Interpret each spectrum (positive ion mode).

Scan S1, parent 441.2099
strong (>30%): 123.0419 181.0836 195.0977 197.0787 209.0762 221.1169 [C13H17O3+] 237.1087 237.1436 251.1261 255.1205 267.1196 311.1453 [C14H24NaO6+] 439.2277
medium (5-30%): 121.0616 137.0567 165.0509 179.0679 179.1042 183.0644 193.0826 211.0920 223.0947 235.1315 239.0889 253.1408 295.1492 351.1767 [C17H28NaO6+ loss of C3H6O3] 441.2120 [C20H34NaO9+ precursor]
-> C20H34NaO9+; most likely C20H34O9 as [M+Na]+. No structure assigned. A better scan would help confirm this. Retention time: 10.1 min.

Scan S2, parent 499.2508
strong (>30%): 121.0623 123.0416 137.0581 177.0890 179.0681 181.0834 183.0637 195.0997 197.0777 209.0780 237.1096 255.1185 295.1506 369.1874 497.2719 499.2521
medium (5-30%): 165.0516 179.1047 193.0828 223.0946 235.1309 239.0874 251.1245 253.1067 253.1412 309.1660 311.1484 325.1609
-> Formula candidates: C23H40NaO10+ (95% of fragment height). Retention time: 10.5 min.

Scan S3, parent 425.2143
strong (>30%): 123.0418 163.0733 177.0900 179.0686 181.0829 183.0617 193.0834 195.1005 223.0942 235.1296 237.1093 295.1519 425.2167 [C20H34NaO8+ precursor]
medium (5-30%): 121.0628 137.0587 179.1049 197.0770 209.0782 221.1128 251.1231 255.1199 267.1213 277.1402 [C14H22NaO4+] 293.1352 [C14H22NaO5+] 351.1749 365.1916 [C18H30NaO6+ loss of C2H4O2] 423.1964 423.2401
-> C20H34NaO8+; most likely C20H34O8 as [M+Na]+. No structure assigned. Retention time: 10.5 min.

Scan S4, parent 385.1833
strong (>30%): 123.0417 183.0621 255.1199
medium (5-30%): 121.0630 125.0198 [C4H6NaO3+] 137.0582 138.0663 139.0735 [C6H12NaO2+] 164.0832 165.0522 177.0903 179.0667 179.1037 181.0829 193.0822 195.0987 197.0793 209.0766 223.0956 225.0719 [C9H14NaO5+] 237.1088 251.1276 253.1059 [C11H18NaO5+] 256.1248 295.1529 311.1437 383.2014 385.1862 [C17H30NaO8+ precursor]
-> Ion formula probably C17H30NaO8+. Retention time: 10.3 min.

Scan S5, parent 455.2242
strong (>30%): 121.0638 123.0414 137.0575 179.0662 181.0831 183.0624 193.0818 195.1000 209.0797 237.1104 251.1260 255.1206 267.1201 453.2440 455.2232 [C21H36NaO9+ precursor]
medium (5-30%): 138.0659 165.0523 179.1040 197.0798 221.1124 223.0948 235.1326 253.1046 [C11H18NaO5+] 269.1373 295.1526 323.1451 [C15H24NaO6+] 325.1617 [C15H26NaO6+] 365.1921 [C18H30NaO6+ loss of C3H6O3]
-> C21H36NaO9+; most likely C21H36O9 as [M+Na]+. No structure assigned. A better scan would help confirm this. Retention time: 10.4 min.

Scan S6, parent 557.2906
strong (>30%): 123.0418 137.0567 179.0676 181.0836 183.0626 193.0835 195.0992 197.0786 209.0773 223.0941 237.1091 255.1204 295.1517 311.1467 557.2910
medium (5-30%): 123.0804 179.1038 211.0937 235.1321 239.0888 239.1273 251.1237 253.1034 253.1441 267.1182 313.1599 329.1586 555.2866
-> Formula candidates: C26H46NaO11+ (96% of fragment height). Retention time: 10.4 min.

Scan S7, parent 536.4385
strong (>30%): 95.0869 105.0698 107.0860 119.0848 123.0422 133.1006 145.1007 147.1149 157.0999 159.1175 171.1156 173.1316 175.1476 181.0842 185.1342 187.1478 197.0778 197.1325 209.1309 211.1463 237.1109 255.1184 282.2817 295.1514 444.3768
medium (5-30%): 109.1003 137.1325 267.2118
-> Low-mass fragments fit 159.1175 C12H15+, 137.1325 C10H17+, 107.0860 C8H11+, 105.0698 C8H9+. Retention time: 10.2 min.

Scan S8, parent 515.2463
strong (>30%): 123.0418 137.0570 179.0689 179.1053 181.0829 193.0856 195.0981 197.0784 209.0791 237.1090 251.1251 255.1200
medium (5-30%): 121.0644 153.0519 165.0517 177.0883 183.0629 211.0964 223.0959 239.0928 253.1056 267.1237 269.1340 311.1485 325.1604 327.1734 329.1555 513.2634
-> Ion formula probably C21H35N6O9+. This spectrum alone may not be enough to confirm it. Retention time: 10.3 min.

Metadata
Instrument: maXis
Method: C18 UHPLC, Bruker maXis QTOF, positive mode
Run type: blank
Data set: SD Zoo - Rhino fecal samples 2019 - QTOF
